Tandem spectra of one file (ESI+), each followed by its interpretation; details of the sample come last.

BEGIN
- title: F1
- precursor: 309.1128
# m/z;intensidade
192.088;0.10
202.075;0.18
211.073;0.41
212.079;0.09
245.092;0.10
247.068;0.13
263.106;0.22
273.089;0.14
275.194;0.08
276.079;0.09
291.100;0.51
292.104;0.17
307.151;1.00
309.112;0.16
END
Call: Mass differences fit H2O to 291.100, 2 H2O to 273.089, CH2O2 to 263.106. Tentative composition C19H17O4+. Eluted at 3.0 min.

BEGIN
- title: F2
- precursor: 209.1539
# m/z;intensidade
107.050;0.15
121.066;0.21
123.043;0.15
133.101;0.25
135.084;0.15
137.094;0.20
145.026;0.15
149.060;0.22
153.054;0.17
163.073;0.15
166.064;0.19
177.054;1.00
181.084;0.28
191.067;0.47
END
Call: Tentative composition C13H21O2+. Some main peaks are unassigned, so the spectrum may be mixed. Eluted at 3.0 min.

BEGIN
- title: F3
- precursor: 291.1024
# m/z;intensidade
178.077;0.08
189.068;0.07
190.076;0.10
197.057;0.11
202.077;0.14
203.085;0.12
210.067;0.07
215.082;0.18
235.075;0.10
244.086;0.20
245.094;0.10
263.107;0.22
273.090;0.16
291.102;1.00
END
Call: Mass differences fit H2O to 273.090, CO to 263.107, CH2O2 to 245.094. Tentative composition C19H15O3+. Eluted at 3.0 min.

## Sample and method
Species: Homo sapiens
Instrument: maXis
Study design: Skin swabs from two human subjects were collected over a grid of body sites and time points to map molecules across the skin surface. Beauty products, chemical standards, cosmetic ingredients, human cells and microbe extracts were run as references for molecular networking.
Material: skin swab
Title: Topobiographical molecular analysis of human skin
